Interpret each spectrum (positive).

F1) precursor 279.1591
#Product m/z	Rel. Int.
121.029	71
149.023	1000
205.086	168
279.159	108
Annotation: [M+H]+ of C16H22O4; a weak lead is Dibutyl phthalate, CCCCOC(=O)c1ccccc1C(=O)OCCCC or something close to it. Class: Benzene and substituted derivatives. RT 7.3 min.
Fragment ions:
121.029 C7H5O2+
149.023 C8H5O3+
205.086 C12H13O3+ (loss of C4H10O)
279.159 precursor
Ranked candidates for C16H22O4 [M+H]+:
Dibutyl phthalate, CCCCOC(=O)c1ccccc1C(=O)OCCCC 0.41
Octyl hydrogen phthalate, CCCCCCCCOC(=O)c1ccccc1C(=O)O 0.10
Butyl isobutyl phthalate, CCCCOC(=O)c1ccccc1C(=O)OCC(C)C 0.08
Diisobutyl phthalate, CC(C)COC(=O)c1ccccc1C(=O)OCC(C)C 0.08
not listed 0.33

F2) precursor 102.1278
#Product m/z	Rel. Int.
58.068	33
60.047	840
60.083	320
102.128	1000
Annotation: Ion formula probably C6H16N+. RT 7.3 min.

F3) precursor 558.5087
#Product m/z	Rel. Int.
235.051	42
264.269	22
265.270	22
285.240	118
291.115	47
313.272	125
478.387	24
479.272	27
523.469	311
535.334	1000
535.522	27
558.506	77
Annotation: Ion formula C33H68NO5+; adduct and structure open. Some main peaks are unassigned, so the spectrum may be mixed. RT 7.3 min.

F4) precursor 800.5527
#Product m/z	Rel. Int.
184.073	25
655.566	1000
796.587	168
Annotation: Probably PE O-40:6, C45H80NO7P, as [M+Na]+. Another ion of the same compound would help confirm this. RT 7.3 min.

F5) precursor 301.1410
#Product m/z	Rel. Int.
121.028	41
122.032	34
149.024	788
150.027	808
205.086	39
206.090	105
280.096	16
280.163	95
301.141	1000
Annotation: Ion formula C16H22NaO4+; adduct and structure open. RT 7.3 min.

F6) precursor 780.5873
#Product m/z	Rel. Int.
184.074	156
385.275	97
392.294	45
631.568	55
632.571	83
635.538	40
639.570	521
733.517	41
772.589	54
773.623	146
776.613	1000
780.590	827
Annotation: Ion formula C45H83NO7P+; adduct and structure open. RT 7.4 min.

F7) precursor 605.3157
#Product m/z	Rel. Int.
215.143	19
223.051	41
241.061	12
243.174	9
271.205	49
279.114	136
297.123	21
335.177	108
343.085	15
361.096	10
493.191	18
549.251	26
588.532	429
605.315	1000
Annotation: Ion formula C33H51O6P2+; adduct and structure open. RT 7.4 min.

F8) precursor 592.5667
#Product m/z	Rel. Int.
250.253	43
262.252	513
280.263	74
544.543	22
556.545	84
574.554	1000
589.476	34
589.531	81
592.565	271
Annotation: A weak lead: Cer 38:2;O2, C38H73NO3, [M+H]+. RT 7.5 min.
Fragment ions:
250.253 C17H32N+
262.252 C18H32N+
280.263 C18H34NO+
556.545 C38H70NO+ (loss of 2 H2O)
574.554 C38H72NO2+ (loss of H2O)
592.565 precursor

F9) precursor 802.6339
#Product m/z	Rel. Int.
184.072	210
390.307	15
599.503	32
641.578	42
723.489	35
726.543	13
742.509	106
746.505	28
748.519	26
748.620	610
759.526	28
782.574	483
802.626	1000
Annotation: A weak lead: PC 37:1, C45H88NO8P, [M+H]+. RT 7.5 min.
Fragment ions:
184.072 C5H15NO4P+
748.620 C42H87NO7P+ (loss of C3H2O)
802.626 precursor

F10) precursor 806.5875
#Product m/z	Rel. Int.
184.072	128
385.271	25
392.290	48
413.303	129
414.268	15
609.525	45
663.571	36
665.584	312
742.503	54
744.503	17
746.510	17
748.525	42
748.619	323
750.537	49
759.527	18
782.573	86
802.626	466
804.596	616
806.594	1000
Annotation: Ion formula probably C47H83NO7P+. What was isolated is the M+2 isotope of that ion. RT 7.5 min.

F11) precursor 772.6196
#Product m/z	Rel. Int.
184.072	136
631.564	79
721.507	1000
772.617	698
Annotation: Ion formula probably C44H87NO7P+. Some main peaks are unassigned, so the spectrum may be mixed. RT 7.5 min.

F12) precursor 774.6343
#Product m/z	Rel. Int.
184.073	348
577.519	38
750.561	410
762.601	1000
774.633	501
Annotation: Ion formula probably C44H89NO7P+. Some main peaks are unassigned, so the spectrum may be mixed. RT 7.6 min.

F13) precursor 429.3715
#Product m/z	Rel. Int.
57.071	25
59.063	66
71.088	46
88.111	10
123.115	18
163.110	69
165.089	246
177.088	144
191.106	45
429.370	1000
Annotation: Ion formula probably C29H49O2+. This scan alone may not settle the call. RT 7.6 min.

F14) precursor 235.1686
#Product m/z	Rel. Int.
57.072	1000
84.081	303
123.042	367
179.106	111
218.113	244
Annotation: Neutral losses: C4H8 to 179.106. Fragments with one fitting formula: 84.081 C5H10N+. RT 7.6 min.

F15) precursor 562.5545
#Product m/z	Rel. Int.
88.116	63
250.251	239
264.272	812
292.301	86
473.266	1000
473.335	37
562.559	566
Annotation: Ion formula probably C37H72NO2+. Some main peaks are unassigned, so the spectrum may be mixed. RT 7.7 min.

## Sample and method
Source: Mus musculus
This injection: material: retinal tissue; genotype: Abca1/Abcg1 double knockout, rod specific; time: 1 year old
Title: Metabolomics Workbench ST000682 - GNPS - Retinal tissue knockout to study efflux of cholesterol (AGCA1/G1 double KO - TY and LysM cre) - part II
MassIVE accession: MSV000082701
